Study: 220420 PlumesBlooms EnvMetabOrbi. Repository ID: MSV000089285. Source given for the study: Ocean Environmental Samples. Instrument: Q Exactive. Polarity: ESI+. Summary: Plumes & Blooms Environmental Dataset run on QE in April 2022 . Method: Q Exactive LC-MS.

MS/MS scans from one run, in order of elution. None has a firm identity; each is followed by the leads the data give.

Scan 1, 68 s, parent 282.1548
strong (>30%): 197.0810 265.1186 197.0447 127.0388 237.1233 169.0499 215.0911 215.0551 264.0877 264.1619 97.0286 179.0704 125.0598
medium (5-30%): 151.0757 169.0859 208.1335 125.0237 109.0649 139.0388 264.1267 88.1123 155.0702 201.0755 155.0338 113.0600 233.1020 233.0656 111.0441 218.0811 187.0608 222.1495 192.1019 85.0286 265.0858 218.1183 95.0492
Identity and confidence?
Ion formula probably C11H24NO7+. A better scan would help confirm this. Estimated probability 0.75.
Fragment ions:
- 85.0286 C4H5O2+ (C7H19NO5 lost)
- 95.0492 C6H7O+ (C5H17NO6 lost)
- 97.0286 C5H5O2+ (C6H19NO5 lost)
- 109.0649 C7H9O+ (C4H15NO6 lost)
- 111.0441 C6H7O2+ (C5H17NO5 lost)
- 113.0600 C6H9O2+ (C5H15NO5 lost)
- 125.0237 C6H5O3+ (C5H19NO4 lost)
- 125.0598 C7H9O2+ (C4H15NO5 lost)
- 127.0388 C6H7O3+ (C5H17NO4 lost)
- 139.0388 C7H7O3+ (C4H17NO4 lost)
- 151.0757 C9H11O2+ (C2H13NO5 lost)
- 155.0338 C7H7O4+ (C4H17NO3 lost)
- 155.0702 C8H11O3+ (C3H13NO4 lost)
- 169.0499 C8H9O4+ (C3H15NO3 lost)
- 169.0859 C9H13O3+ (C2H11NO4 lost)
- 179.0704 C10H11O3+ (CH13NO4 lost)
- 187.0608 C8H11O5+ (C3H13NO2 lost)
- 192.1019 C11H14NO2+ (H10O5 lost)
- 197.0810 C10H13O4+ (CH11NO3 lost)
- 201.0755 C9H13O5+ (C2H11NO2 lost)
- 215.0911 C10H15O5+ (CH9NO2 lost)
- 233.1020 C10H17O6+ (CH7NO lost)

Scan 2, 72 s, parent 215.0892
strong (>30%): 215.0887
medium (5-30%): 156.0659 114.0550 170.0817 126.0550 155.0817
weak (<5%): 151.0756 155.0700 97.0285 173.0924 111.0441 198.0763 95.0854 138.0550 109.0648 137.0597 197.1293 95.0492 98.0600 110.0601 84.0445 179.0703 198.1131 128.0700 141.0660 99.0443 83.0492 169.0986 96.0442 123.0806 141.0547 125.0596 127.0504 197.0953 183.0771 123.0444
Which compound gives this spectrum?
Ion formula probably C8H16NaO5+.

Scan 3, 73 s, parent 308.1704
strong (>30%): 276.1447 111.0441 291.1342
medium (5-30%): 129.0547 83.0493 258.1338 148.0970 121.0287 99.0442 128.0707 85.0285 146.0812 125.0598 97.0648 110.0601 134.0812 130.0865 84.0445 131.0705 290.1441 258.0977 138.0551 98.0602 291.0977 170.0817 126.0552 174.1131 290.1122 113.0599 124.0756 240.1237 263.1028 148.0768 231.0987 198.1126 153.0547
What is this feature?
Losses from the precursor: CH4O to 276.1447. Small ions: 174.1131 C8H16NO3+, 148.0970 C6H14NO3+, 146.0812 C6H12NO3+, 134.0812 C5H12NO3+, 131.0705 C6H11O3+, 130.0865 C6H12NO2+, 129.0547 C6H9O3+, 128.0707 C6H10NO2+, 113.0599 C6H9O2+, 99.0442 C5H7O2+, 98.0602 C5H8NO+, 97.0648 C6H9O+, 85.0285 C4H5O2+, 84.0445 C4H6NO+, 83.0493 C5H7O+.

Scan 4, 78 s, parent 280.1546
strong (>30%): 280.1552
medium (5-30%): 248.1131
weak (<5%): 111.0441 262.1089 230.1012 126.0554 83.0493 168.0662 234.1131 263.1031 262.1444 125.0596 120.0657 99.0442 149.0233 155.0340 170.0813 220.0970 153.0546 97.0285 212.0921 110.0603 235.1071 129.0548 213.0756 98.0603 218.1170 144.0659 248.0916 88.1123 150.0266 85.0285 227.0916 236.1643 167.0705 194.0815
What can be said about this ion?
Ion formula probably C15H22NO4+. Estimated probability 0.77.
Fragment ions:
- 83.0493 C5H7O+ (C10H15NO3 lost)
- 85.0285 C4H5O2+ (C11H17NO2 lost)
- 88.1123 C5H14N+ (C10H8O4 lost)
- 97.0285 C5H5O2+ (C10H17NO2 lost)
- 98.0603 C5H8NO+ (C10H14O3 lost)
- 99.0442 C5H7O2+ (C10H15NO2 lost)
- 110.0603 C6H8NO+ (C9H14O3 lost)
- 111.0441 C6H7O2+ (C9H15NO2 lost)
- 120.0657 C4H10NO3+ (C11H12O lost)
- 125.0596 C7H9O2+ (C8H13NO2 lost)
- 126.0554 C6H8NO2+ (C9H14O2 lost)
- 129.0548 C6H9O3+ (C9H13NO lost)
- 144.0659 C6H10NO3+ (C9H12O lost)
- 149.0233 C8H5O3+ (C7H17NO lost)
- 153.0546 C8H9O3+ (C7H13NO lost)
- 155.0340 C7H7O4+ (C8H15N lost)
- 167.0705 C9H11O3+ (C6H11NO lost)
- 168.0662 C8H10NO3+ (C7H12O lost)
- 170.0813 C8H12NO3+ (C7H10O lost)
- 194.0815 C10H12NO3+ (C5H10O lost)
- 212.0921 C10H14NO4+ (C5H8 lost)
- 218.1170 C13H16NO2+ (C2H6O2 lost)
- 220.0970 C12H14NO3+ (C3H8O lost)
- 234.1131 C13H16NO3+ (C2H6O lost)
- 236.1643 C14H22NO2+ (CO2 lost)
- 262.1444 C15H20NO3+ (H2O lost)
- 280.1552 C15H22NO4+ precursor

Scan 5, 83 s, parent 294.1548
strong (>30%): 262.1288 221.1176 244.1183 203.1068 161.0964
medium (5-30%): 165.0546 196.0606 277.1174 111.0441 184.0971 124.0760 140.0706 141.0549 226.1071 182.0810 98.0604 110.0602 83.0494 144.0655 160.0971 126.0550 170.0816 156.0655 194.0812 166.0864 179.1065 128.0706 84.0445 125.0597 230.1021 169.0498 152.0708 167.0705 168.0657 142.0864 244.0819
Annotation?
Likely formula C12H23NO7 ([M+H]+, ion C12H24NO7+). Estimated probability 0.75.
Fragment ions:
- 83.0494 C5H7O+
- 84.0445 C4H6NO+
- 98.0604 C5H8NO+ (C7H16O6 lost)
- 110.0602 C6H8NO+ (C6H16O6 lost)
- 111.0441 C6H7O2+ (C6H17NO5 lost)
- 124.0760 C7H10NO+ (C5H14O6 lost)
- 125.0597 C7H9O2+ (C5H15NO5 lost)
- 126.0550 C6H8NO2+ (C6H16O5 lost)
- 128.0706 C6H10NO2+ (C6H14O5 lost)
- 140.0706 C7H10NO2+ (C5H14O5 lost)
- 141.0549 C7H9O3+ (C5H15NO4 lost)
- 142.0864 C7H12NO2+ (C5H12O5 lost)
- 144.0655 C6H10NO3+ (C6H14O4 lost)
- 152.0708 C8H10NO2+ (C4H14O5 lost)
- 156.0655 C7H10NO3+ (C5H14O4 lost)
- 160.0971 C7H14NO3+ (C5H10O4 lost)
- 161.0964 C11H13O+ (CH11NO6 lost)
- 165.0546 C9H9O3+ (C3H15NO4 lost)
- 166.0864 C9H12NO2+ (C3H12O5 lost)
- 167.0705 C9H11O3+ (C3H13NO4 lost)
- 179.1065 C11H15O2+ (CH9NO5 lost)
- 182.0810 C9H12NO3+ (C3H12O4 lost)
- 184.0971 C9H14NO3+ (C3H10O4 lost)
- 194.0812 C10H12NO3+ (C2H12O4 lost)
- 196.0606 C9H10NO4+ (C3H14O3 lost)
- 226.1071 C11H16NO4+ (CH8O3 lost)
- 230.1021 C10H16NO5+ (C2H8O2 lost)
- 244.1183 C11H18NO5+ (CH6O2 lost)
- 262.1288 C11H20NO6+ (CH4O lost)

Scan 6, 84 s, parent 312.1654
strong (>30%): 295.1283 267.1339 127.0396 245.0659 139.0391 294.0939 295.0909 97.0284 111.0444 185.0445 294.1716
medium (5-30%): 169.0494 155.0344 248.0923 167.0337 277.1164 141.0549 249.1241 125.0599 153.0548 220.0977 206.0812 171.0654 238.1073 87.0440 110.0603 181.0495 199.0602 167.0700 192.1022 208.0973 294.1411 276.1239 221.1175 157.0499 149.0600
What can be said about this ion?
Ion formula probably C12H26NO8+. Another ion of the same compound would help confirm this.

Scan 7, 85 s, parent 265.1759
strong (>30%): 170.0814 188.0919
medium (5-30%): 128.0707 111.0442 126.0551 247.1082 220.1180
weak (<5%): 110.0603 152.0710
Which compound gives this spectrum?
Likely formula C11H21NO5 ([M+NH4]+, ion C11H25N2O5+). Estimated probability 0.84.
Fragment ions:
- 110.0603 C6H8NO+ (C5H17NO4 lost)
- 111.0442 C6H7O2+ (C5H18N2O3 lost)
- 126.0551 C6H8NO2+ (C5H17NO3 lost)
- 128.0707 C6H10NO2+ (C5H15NO3 lost)
- 152.0710 C8H10NO2+ (C3H15NO3 lost)
- 170.0814 C8H12NO3+ (C3H13NO2 lost)
- 188.0919 C8H14NO4+ (C3H11NO lost)
- 220.1180 C9H18NO5+ (C2H7N lost)

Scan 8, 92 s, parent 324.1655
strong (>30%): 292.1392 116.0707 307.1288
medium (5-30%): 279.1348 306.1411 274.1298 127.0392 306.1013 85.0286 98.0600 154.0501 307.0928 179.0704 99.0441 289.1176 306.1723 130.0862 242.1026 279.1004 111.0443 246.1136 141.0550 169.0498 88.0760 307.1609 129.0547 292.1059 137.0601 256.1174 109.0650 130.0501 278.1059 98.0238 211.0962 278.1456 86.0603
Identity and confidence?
Ion formula probably C13H26NO8+. This spectrum alone may not be enough to confirm it. Estimated probability 0.56.
Fragment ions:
- 85.0286 C4H5O2+
- 86.0603 C4H8NO+
- 88.0760 C4H10NO+
- 98.0238 C4H4NO2+
- 98.0600 C5H8NO+
- 99.0441 C5H7O2+
- 109.0650 C7H9O+
- 111.0443 C6H7O2+
- 116.0707 C5H10NO2+
- 127.0392 C6H7O3+ (C7H19NO5 lost)
- 129.0547 C6H9O3+ (C7H17NO5 lost)
- 130.0501 C5H8NO3+ (C8H18O5 lost)
- 130.0862 C6H12NO2+ (C7H14O6 lost)
- 137.0601 C8H9O2+ (C5H17NO6 lost)
- 141.0550 C7H9O3+ (C6H17NO5 lost)
- 154.0501 C7H8NO3+ (C6H18O5 lost)
- 169.0498 C8H9O4+ (C5H17NO4 lost)
- 179.0704 C10H11O3+ (C3H15NO5 lost)
- 211.0962 C11H15O4+ (C2H11NO4 lost)
- 242.1026 C11H16NO5+ (C2H10O3 lost)
- 256.1174 C12H18NO5+ (CH8O3 lost)
- 274.1298 C12H20NO6+ (CH6O2 lost)
- 292.1392 C12H22NO7+ (CH4O lost)

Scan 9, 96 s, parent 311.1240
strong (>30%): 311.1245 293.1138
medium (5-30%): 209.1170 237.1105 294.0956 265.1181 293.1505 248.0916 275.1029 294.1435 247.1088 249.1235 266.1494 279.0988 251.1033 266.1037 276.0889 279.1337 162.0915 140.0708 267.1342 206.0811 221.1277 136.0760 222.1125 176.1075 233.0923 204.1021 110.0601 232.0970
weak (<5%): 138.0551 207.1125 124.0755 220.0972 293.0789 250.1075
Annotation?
Likely formula C14H18N2O6 ([M+H]+, ion C14H19N2O6+). Estimated probability 0.85.
Fragment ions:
- 110.0601 C6H8NO+
- 124.0755 C7H10NO+ (C7H9NO5 lost)
- 136.0760 C8H10NO+ (C6H9NO5 lost)
- 138.0551 C7H8NO2+ (C7H11NO4 lost)
- 140.0708 C7H10NO2+ (C7H9NO4 lost)
- 162.0915 C10H12NO+ (C4H7NO5 lost)
- 176.1075 C11H14NO+ (C3H5NO5 lost)
- 204.1021 C12H14NO2+ (C2H5NO4 lost)
- 206.0811 C11H12NO3+ (C3H7NO3 lost)
- 207.1125 C11H15N2O2+ (C3H4O4 lost)
- 209.1170 C12H17O3+ (C2H2N2O3 lost)
- 220.0972 C12H14NO3+ (C2H5NO3 lost)
- 222.1125 C12H16NO3+ (C2H3NO3 lost)
- 232.0970 C13H14NO3+ (CH5NO3 lost)
- 233.0923 C12H13N2O3+ (C2H6O3 lost)
- 247.1088 C13H15N2O3+ (CH2O2 + H2O lost)
- 248.0916 C13H14NO4+ (CH5NO2 lost)
- 249.1235 C13H17N2O3+ (CH2O3 lost)
- 250.1075 C13H16NO4+ (CH3NO2 lost)
- 251.1033 C12H15N2O4+ (C2H4O2 lost)
- 265.1181 C13H17N2O4+ (CH2O2 lost)
- 267.1342 C13H19N2O4+ (CO2 lost)
- 275.1029 C14H15N2O4+ (2 H2O lost)
- 279.0988 C13H15N2O5+ (CH4O lost)
- 293.1138 C14H17N2O5+ (H2O lost)
- 311.1245 C14H19N2O6+ precursor

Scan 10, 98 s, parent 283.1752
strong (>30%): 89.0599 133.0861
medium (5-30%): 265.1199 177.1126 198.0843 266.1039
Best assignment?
[M+H]+ of C12H26O7, probably Hexaethylene glycol, OCCOCCOCCOCCOCCOCCO. Estimated probability 0.82.
Fragment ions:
- 89.0599 C4H9O2+ (piece *CCOCCO)
- 133.0861 C6H13O3+ (piece *CCOCCOCCO)
- 177.1126 C8H17O4+ (piece *CCOCCOCCOCCO)
Structure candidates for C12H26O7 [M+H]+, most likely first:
- Hexaethylene glycol, OCCOCCOCCOCCOCCOCCO, p=0.82
- not listed, p=0.18

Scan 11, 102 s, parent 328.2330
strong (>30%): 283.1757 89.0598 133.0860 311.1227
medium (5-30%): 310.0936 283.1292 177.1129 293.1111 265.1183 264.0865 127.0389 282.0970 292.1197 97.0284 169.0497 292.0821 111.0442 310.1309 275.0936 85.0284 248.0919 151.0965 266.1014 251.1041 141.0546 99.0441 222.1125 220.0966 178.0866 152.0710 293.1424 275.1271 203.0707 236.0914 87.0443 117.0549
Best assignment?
Likely formula C14H30O7 ([M+NH4]+, ion C14H34NO7+). A better scan would help confirm this. Estimated probability 0.89.
Fragment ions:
- 85.0284 C4H5O2+
- 87.0443 C4H7O2+
- 89.0598 C4H9O2+
- 97.0284 C5H5O2+
- 99.0441 C5H7O2+
- 111.0442 C6H7O2+
- 117.0549 C5H9O3+
- 127.0389 C6H7O3+
- 133.0860 C6H13O3+ (C8H21NO4 lost)
- 141.0546 C7H9O3+ (C7H25NO4 lost)
- 151.0965 C6H15O4+ (C8H19NO3 lost)
- 152.0710 C8H10NO2+ (C6H24O5 lost)
- 177.1129 C8H17O4+ (C6H17NO3 lost)
- 283.1757 C12H27O7+ (C2H7N lost)

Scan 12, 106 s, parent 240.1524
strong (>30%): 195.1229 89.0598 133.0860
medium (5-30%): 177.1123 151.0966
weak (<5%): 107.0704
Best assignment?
[M+H]+ of C10H22O6, probably pentaethylene glycol, OCCOCCOCCOCCOCCO. What was isolated is the M+1 isotope of that ion. Estimated probability 0.83.

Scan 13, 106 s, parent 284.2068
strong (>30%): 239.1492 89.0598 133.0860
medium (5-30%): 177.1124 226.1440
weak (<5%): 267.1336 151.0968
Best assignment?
Tentatively 3,6,9,12,15-Pentaoxaheptadecan-1-ol, CCOCCOCCOCCOCCOCCO (C12H26O6, [M+NH4]+). Estimated probability 0.54.
Fragment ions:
- 89.0598 C4H9O2+ (C8H21NO4 lost)
- 133.0860 C6H13O3+ (C6H17NO3 lost)
- 151.0968 C6H15O4+ (C6H15NO2 lost)
- 239.1492 C10H23O6+ (C2H7N lost)
Structure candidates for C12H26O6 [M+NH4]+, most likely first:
- 3,6,9,12,15-Pentaoxaheptadecan-1-ol, CCOCCOCCOCCOCCOCCO, p=0.54
- not listed, p=0.46

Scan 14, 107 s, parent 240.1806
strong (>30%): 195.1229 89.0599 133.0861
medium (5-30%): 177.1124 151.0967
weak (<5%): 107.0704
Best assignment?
[M+NH4]+ of C10H22O5, probably 3,6,9,12-Tetraoxatetradecan-1-ol, CCOCCOCCOCCOCCO. Estimated probability 0.73.
Fragment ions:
- 89.0599 C4H9O2+ (C6H17NO3 lost)
- 107.0704 C4H11O3+ (piece *OCCOCCO)
- 151.0967 C6H15O4+ (piece *OCCOCCOCCO)
- 177.1124 C8H17O4+ (C2H9NO lost)
- 195.1229 C8H19O5+ (C2H7N lost)
Structure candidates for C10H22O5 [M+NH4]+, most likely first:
- 3,6,9,12-Tetraoxatetradecan-1-ol, CCOCCOCCOCCOCCO, p=0.73
- not listed, p=0.27

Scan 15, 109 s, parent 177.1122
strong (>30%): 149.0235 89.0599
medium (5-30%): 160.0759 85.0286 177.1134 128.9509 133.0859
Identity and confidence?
The ion is C8H17O4+.

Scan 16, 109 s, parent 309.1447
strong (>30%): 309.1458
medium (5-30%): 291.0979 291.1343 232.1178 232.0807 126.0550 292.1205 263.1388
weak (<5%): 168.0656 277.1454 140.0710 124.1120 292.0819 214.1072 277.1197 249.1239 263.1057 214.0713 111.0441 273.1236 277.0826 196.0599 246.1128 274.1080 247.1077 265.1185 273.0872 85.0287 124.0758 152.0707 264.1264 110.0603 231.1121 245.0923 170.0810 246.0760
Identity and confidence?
The ion is C15H21N2O5+. Estimated probability 0.99.
Fragment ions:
- 85.0287 C4H5O2+
- 110.0603 C6H8NO+ (C9H13NO4 lost)
- 111.0441 C6H7O2+ (C9H14N2O3 lost)
- 124.0758 C7H10NO+ (C8H11NO4 lost)
- 124.1120 C8H14N+ (C7H7NO5 lost)
- 126.0550 C6H8NO2+ (C9H13NO3 lost)
- 140.0710 C7H10NO2+ (C8H11NO3 lost)
- 152.0707 C8H10NO2+ (C7H11NO3 lost)
- 168.0656 C8H10NO3+ (C7H11NO2 lost)
- 170.0810 C8H12NO3+ (C7H9NO2 lost)
- 196.0599 C9H10NO4+ (C6H11NO lost)
- 214.0713 C9H12NO5+ (C6H9N lost)
- 214.1072 C10H16NO4+ (C5H5NO lost)
- 231.1121 C13H15N2O2+ (C2H6O3 lost)
- 232.1178 C10H18NO5+ (C5H3N lost)
- 245.0923 C13H13N2O3+ (C2H8O2 lost)
- 246.0760 C13H12NO4+ (C2H9NO lost)
- 246.1128 C14H16NO3+ (CH5NO2 lost)
- 247.1077 C13H15N2O3+ (C2H6O2 lost)
- 249.1239 C13H17N2O3+ (C2H4O2 lost)
- 263.1388 C14H19N2O3+ (CH2O2 lost)
- 265.1185 C13H17N2O4+ (C2H4O lost)
- 273.1236 C15H17N2O3+ (2 H2O lost)
- 274.1080 C15H16NO4+ (H2O + NH3 lost)
- 277.1197 C14H17N2O4+ (CH4O lost)
- 291.1343 C15H19N2O4+ (H2O lost)
- 309.1458 C15H21N2O5+ precursor
